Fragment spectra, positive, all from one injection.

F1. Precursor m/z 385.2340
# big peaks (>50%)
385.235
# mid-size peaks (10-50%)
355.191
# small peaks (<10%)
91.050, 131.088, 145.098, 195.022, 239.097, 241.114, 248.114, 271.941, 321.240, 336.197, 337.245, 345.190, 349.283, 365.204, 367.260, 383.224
Tentative composition C22H34NaO4+. A better scan would help confirm this. Observed at 6.3 min.

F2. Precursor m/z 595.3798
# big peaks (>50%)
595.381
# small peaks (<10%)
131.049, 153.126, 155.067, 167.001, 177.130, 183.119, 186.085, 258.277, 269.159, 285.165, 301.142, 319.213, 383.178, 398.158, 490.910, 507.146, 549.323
Tentative composition C31H56NaO9+. This ion alone may not settle the call. Observed at 6.3 min.

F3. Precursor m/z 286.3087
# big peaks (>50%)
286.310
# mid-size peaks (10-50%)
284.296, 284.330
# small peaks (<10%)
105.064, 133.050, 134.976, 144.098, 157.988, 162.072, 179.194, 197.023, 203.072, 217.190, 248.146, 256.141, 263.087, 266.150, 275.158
Tentative composition C18H40NO+. A better scan would help confirm this. Observed at 6.5 min.

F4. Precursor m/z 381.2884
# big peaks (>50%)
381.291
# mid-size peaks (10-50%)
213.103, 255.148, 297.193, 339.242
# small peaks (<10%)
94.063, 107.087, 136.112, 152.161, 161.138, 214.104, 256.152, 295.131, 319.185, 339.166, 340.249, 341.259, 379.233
Tentative composition C25H37N2O+. A better scan would help confirm this. Observed at 6.7 min.
Fragment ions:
m/z 94.063 C6H8N+
m/z 107.087 C8H11+
m/z 136.112 C9H14N+
m/z 213.103 C13H13N2O+
m/z 255.148 C16H19N2O+
m/z 297.193 C19H25N2O+ (loss of C6H12)
m/z 339.242 C22H31N2O+ (loss of C3H6)
m/z 341.259 C22H33N2O+ (loss of C3H4)
m/z 381.291 C25H37N2O+ precursor

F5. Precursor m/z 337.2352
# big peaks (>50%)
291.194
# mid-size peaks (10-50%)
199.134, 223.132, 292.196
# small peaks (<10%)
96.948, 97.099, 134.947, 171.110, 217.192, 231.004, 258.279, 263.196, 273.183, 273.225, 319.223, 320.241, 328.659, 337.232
Tentative composition C20H33O4+. Observed at 6.7 min.
Fragment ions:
m/z 97.099 C7H13+
m/z 199.134 C11H19O3+
m/z 217.192 C16H25+
m/z 223.132 C13H19O3+
m/z 273.183 C18H25O2+ (loss of C2H8O2)
m/z 291.194 C18H27O3+ (loss of C2H6O)
m/z 319.223 C20H31O3+ (loss of H2O)

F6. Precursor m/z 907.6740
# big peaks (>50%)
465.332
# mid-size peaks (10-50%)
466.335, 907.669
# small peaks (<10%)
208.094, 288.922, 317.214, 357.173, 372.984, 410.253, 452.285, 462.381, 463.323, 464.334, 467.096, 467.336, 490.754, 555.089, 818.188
Tentative composition C58H92NaO6+. A better scan would help confirm this. Observed at 7.2 min.
Fragment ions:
m/z 317.214 C20H29O3+
m/z 357.173 C21H25O5+
m/z 907.669 C58H92NaO6+ precursor

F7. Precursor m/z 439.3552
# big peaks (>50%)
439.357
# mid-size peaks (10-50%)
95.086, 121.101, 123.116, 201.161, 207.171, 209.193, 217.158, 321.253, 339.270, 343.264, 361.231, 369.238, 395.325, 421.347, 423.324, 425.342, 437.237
Tentative composition C30H47O2+. Observed at 7.2 min.

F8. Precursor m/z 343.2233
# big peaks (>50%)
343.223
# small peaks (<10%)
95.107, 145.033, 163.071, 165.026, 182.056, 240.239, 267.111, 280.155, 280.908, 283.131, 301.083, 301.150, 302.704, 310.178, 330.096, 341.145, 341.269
Composition C20H32NaO3+; not identified further. This ion alone may not settle the call. Observed at 7.5 min.

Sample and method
Organism: Cyanobacteria
Mass spectrometer: maXis
Preparation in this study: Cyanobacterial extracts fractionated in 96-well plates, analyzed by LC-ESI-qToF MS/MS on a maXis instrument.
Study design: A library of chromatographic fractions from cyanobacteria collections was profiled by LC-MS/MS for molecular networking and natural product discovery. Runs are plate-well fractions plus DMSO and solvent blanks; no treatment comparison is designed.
Method: LC-ESI-qToF MS/MS, maXis
Title: Cyanobacteria
Repository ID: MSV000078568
